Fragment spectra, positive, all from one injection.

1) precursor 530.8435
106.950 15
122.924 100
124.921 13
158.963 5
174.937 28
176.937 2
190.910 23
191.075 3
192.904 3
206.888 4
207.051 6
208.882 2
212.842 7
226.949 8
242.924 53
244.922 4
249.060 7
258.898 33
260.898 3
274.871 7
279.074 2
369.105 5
Reads as inorganic or metal-containing ion. Confidence 0.80. Retention 1.3 min.

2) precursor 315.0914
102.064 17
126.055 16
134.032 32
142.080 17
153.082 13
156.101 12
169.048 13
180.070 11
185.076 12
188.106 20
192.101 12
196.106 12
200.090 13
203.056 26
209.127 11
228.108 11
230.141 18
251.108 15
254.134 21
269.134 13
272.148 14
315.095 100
Low-mass fragments fit 102.064 C3H8N3O+. Retention 1.4 min.

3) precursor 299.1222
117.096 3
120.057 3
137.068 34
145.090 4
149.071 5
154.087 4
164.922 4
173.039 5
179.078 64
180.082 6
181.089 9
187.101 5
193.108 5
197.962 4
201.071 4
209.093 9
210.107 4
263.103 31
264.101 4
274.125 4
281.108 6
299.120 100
Precursor loses 2 H2O to 263.103, C6H10O5 to 137.068. Best ion formula, uncertain: C11H20N2NaO6+. A better scan would help confirm this. Confidence 0.73. Retention 1.4 min.

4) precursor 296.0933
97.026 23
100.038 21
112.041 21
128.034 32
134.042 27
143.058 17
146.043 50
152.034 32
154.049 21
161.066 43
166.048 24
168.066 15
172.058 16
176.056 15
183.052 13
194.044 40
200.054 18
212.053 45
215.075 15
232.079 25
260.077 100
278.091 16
Precursor loses CH2O2 + H2O to 232.079, C6H10O5 to 134.042. Low-mass fragments fit 112.041 C5H6NO2+. Retention 2.1 min.

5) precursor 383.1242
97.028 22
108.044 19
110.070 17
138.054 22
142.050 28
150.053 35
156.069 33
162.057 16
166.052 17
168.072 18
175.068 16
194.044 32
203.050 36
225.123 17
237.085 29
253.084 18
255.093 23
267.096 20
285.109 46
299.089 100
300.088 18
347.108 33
Formula candidates: C20H19N2O6+ (score 0.37, explains 91%). Retention 2.3 min.

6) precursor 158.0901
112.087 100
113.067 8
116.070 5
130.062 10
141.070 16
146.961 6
Fragment formulas: 130.062 C4H8N3O2+, 112.087 C5H10N3+. Ion C6H12N3O2+, likely [M+H]+ of C6H11N3O2; structure open. Confidence 0.81. Retention 2.6 min.

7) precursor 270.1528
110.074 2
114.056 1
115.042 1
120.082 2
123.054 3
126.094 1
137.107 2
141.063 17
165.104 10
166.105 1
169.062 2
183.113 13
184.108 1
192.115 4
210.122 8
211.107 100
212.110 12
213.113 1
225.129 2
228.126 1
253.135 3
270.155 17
Assigned ions: 211.107 C10H15N2O3+, 210.122 C10H16N3O2+, 183.113 C9H15N2O2+, 165.104 C9H13N2O+. Best ion formula, uncertain: C11H20N5O3+. Confidence 0.77. Retention 2.8 min.

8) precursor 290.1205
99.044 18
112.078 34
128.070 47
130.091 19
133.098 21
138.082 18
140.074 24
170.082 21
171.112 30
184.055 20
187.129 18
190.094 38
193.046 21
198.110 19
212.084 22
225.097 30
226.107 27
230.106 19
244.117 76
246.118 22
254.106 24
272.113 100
Precursor loses CH2O2 to 244.117. Retention 3.3 min.

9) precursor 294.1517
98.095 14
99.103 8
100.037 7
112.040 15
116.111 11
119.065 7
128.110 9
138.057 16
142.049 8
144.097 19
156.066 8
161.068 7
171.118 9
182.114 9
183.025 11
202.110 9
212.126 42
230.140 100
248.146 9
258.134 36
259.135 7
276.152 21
Ion C12H24NO7+, likely [M+H]+ of C12H23NO7; structure open. A better scan would help confirm this. Confidence 0.75. Retention 4.1 min.

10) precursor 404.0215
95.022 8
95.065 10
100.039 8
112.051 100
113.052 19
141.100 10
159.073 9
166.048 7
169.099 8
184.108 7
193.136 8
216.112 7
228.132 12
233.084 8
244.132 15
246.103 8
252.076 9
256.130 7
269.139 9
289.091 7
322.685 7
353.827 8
Fragment formulas: 252.076 C7H15N3O5P+, 100.039 C4H6NO2+. Tentatively Cytidine 5'-diphosphate, N=c1ccn(C2OC(COP(=O)(O)OP(=O)(O)O)C(O)C2O)c(O)n1 (C9H15N3O11P2, [M+H]+). Confidence 0.58. Retention 5.0 min.

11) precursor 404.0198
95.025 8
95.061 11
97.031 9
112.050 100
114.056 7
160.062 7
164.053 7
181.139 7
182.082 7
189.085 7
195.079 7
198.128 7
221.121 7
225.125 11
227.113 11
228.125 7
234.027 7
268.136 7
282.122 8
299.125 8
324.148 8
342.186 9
Low-mass fragments fit 114.056 C5H8NO2+, 95.061 C5H7N2+. Retention 5.6 min.

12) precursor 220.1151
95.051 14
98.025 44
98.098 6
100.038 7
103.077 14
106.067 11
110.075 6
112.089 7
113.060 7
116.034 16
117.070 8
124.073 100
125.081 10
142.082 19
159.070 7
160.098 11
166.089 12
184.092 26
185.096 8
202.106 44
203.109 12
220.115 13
Precursor loses 2 H2O to 184.092. Low-mass fragments fit 116.034 C4H6NO3+, 98.098 C6H12N+. Retention 8.5 min.

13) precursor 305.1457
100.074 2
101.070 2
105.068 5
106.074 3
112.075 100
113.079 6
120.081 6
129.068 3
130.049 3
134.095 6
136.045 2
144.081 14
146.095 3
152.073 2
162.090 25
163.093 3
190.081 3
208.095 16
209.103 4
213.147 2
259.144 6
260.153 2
Formula candidates: C11H21N4O6+ (score 0.15, explains 81%). Retention 9.0 min.

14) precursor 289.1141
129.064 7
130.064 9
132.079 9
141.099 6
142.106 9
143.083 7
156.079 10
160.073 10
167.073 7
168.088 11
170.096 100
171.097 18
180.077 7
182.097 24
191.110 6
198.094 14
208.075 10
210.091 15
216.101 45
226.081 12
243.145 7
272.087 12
Precursor loses NH3 to 272.087, C5H7NO3 to 160.073. Retention 9.1 min.

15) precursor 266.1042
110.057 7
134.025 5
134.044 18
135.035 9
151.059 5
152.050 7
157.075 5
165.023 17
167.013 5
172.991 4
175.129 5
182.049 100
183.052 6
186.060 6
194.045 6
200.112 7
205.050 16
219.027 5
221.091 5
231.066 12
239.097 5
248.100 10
Precursor loses H2O + NH3 to 231.066. Best ion formula, uncertain: C11H16N5OS+. A better scan would help confirm this. Confidence 0.67. Retention 9.3 min.
Chance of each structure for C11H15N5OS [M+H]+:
  CSc1nc(NCC=C(C)CO)c2[nH]cnc2n1 (45%)
  not listed (55%)

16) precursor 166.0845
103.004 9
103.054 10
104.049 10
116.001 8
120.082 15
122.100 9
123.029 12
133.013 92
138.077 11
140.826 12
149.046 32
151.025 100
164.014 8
Best ion formula, uncertain: C9H12NO2+. A better scan would help confirm this. Some main peaks are unassigned, so the spectrum may be mixed. Retention 9.4 min.

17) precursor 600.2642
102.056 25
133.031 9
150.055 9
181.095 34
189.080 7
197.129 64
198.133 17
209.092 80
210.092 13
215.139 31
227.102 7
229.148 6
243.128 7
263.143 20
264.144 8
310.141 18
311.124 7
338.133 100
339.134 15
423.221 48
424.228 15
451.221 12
Precursor loses C6H8O6 to 424.228. Low-mass fragments fit 102.056 C4H8NO2+. Retention 9.5 min.

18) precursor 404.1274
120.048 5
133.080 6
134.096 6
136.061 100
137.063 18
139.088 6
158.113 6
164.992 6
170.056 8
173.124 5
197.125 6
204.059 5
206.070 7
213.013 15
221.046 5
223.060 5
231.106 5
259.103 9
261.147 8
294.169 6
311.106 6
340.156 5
Formula candidates: C19H22N3O5S+ (score 0.51, explains 92%). If right, neutral C19H21N3O5S, [M+H]+. Retention 9.7 min.

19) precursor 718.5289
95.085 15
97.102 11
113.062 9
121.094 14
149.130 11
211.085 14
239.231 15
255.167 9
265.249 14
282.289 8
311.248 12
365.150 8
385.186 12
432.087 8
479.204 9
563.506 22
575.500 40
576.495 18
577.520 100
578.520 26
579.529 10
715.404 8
Likely the lipid PE 34:2 (C39H74NO8P, [M+H]+). The selected precursor is its M+2 isotope peak. Confidence 0.75. Retention 11.4 min.

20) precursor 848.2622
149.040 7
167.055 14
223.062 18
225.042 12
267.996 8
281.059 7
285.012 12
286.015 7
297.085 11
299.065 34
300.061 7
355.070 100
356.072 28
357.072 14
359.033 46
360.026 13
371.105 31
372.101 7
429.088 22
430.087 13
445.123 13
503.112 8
Reads as siloxane background ion. Confidence 0.95. Retention 11.9 min.

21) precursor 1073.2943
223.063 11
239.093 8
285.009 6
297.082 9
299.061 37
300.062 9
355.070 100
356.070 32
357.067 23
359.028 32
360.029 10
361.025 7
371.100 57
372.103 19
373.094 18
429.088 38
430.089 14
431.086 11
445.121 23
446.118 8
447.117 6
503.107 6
Reads as siloxane background ion. Confidence 0.95. Retention 12.5 min.

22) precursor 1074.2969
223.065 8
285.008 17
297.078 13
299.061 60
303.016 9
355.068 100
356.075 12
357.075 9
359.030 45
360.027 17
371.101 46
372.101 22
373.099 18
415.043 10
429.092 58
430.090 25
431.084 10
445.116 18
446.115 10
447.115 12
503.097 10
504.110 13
Reads as siloxane background ion. Confidence 0.95. Retention 13.0 min.

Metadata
Study organism: Colostethus panamansis
MS platform: maXis
Setting: ventral skin
Medium: R2A broth
Extract: ethyl acetate
Data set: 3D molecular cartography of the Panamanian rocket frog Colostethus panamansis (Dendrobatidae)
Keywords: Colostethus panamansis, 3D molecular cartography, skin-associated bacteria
